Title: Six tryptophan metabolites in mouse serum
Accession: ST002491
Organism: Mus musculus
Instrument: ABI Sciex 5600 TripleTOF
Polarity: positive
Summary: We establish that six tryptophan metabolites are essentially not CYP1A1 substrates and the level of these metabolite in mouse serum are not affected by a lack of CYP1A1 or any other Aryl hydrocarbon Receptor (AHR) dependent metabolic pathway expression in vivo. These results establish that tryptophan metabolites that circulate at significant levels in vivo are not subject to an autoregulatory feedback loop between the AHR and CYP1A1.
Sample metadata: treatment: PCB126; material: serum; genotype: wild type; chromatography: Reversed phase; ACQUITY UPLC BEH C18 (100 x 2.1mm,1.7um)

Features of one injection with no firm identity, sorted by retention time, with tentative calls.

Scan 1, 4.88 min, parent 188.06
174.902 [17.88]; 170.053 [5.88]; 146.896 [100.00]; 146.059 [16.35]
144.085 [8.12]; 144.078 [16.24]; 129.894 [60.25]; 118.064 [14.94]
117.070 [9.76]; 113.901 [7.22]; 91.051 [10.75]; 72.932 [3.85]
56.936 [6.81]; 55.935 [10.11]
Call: Reads as inorganic or metal-containing ion.

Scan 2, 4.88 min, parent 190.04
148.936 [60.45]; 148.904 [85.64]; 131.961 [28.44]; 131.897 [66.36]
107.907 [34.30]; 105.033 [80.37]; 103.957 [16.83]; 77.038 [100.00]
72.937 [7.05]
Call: Reads as inorganic or metal-containing ion. This scan alone may not settle the call.

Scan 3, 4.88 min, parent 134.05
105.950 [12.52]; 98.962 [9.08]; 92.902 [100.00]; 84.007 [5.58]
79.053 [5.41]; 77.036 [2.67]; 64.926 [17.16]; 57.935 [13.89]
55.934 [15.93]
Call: Reads as inorganic or metal-containing ion.

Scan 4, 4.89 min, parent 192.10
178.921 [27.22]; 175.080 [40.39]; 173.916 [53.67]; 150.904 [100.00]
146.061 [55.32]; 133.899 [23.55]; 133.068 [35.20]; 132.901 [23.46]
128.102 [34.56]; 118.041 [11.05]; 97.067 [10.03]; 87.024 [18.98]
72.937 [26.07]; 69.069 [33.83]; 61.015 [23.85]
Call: Reads as inorganic or metal-containing ion. This scan alone may not settle the call.

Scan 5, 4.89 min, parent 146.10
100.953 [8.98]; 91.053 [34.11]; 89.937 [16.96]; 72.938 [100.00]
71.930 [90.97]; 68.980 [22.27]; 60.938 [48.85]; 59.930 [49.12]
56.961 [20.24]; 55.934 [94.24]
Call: Reads as inorganic or metal-containing ion.

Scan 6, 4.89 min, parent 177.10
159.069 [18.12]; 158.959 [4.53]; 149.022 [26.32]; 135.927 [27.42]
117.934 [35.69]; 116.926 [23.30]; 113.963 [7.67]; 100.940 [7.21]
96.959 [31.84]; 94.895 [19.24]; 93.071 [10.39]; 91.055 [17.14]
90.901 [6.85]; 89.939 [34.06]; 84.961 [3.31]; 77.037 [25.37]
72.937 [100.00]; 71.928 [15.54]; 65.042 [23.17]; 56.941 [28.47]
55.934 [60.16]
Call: Reads as inorganic or metal-containing ion.

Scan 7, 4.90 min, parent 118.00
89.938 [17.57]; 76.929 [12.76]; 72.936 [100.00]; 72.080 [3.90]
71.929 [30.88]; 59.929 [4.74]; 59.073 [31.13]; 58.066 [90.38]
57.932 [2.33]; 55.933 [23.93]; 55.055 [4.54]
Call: Reads as inorganic or metal-containing ion.

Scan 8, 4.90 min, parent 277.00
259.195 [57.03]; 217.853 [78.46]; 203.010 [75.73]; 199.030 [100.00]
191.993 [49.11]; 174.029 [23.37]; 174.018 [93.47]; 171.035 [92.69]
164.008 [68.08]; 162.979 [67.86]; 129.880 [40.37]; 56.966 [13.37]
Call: Reads as inorganic or metal-containing ion. This scan alone may not settle the call.

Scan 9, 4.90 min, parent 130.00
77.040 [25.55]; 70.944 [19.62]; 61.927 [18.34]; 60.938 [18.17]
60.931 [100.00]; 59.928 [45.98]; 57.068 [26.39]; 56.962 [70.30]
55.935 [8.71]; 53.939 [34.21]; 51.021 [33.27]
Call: Reads as inorganic or metal-containing ion. This scan alone may not settle the call.

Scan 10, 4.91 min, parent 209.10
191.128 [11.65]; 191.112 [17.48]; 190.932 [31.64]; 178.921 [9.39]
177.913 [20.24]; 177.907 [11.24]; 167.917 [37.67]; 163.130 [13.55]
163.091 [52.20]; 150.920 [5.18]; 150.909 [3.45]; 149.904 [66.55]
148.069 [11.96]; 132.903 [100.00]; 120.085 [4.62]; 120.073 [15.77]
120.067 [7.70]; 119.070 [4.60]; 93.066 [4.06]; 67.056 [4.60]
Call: Reads as inorganic or metal-containing ion. The spectrum may be mixed.

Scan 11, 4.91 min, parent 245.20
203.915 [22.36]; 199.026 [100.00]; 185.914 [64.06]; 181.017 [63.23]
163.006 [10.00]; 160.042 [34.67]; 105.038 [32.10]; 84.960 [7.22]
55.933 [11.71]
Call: Reads as inorganic or metal-containing ion. This scan alone may not settle the call.

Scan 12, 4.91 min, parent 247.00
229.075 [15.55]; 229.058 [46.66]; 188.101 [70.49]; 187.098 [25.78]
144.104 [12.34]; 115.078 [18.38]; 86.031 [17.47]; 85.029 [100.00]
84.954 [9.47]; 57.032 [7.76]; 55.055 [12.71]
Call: Reads as inorganic or metal-containing ion. This scan alone may not settle the call.

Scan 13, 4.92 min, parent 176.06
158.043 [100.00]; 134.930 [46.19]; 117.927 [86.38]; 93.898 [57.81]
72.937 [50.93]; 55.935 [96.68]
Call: Reads as inorganic or metal-containing ion. This scan alone may not settle the call. The spectrum may be mixed.

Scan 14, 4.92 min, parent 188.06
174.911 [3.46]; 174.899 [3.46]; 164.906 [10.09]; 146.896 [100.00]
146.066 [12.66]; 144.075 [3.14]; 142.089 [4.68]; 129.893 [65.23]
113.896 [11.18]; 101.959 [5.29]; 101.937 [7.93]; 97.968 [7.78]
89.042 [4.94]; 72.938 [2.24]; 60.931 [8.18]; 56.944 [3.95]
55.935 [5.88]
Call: Reads as inorganic or metal-containing ion.

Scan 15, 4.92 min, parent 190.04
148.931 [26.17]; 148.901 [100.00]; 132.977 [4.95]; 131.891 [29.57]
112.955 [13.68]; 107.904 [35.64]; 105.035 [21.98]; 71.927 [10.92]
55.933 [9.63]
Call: Reads as inorganic or metal-containing ion. This scan alone may not settle the call.

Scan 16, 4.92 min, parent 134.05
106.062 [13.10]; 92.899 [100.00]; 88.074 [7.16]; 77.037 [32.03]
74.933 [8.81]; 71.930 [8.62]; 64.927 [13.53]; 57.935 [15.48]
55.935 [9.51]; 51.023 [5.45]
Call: Reads as inorganic or metal-containing ion.

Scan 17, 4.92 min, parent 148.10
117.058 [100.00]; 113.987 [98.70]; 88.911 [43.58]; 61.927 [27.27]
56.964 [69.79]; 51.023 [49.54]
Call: Reads as inorganic or metal-containing ion. This scan alone may not settle the call.

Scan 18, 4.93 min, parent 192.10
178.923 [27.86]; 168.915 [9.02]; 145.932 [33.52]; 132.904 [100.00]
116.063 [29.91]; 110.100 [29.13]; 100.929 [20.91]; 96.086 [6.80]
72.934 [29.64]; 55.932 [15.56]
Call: Reads as inorganic or metal-containing ion.

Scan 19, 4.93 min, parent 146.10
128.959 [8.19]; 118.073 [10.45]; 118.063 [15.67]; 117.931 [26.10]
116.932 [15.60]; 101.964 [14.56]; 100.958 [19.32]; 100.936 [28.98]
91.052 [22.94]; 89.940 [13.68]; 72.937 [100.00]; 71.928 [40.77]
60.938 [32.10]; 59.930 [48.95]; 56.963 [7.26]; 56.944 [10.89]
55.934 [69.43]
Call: Reads as inorganic or metal-containing ion.

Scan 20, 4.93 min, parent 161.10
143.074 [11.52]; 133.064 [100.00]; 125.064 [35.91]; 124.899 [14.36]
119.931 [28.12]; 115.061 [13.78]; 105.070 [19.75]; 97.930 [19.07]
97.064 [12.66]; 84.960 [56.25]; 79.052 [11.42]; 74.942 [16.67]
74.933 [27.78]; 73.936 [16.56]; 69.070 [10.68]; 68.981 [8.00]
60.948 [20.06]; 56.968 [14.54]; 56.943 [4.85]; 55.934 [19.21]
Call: Reads as inorganic or metal-containing ion. This scan alone may not settle the call.

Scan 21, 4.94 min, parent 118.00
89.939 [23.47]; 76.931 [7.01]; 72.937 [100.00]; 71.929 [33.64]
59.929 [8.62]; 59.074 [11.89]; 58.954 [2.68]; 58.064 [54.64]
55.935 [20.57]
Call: Reads as inorganic or metal-containing ion.

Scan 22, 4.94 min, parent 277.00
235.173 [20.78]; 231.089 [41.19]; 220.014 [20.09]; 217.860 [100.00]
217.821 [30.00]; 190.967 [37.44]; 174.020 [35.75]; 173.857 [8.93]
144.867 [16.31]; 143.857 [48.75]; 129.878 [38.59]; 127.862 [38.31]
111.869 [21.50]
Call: Reads as inorganic or metal-containing ion. This scan alone may not settle the call.
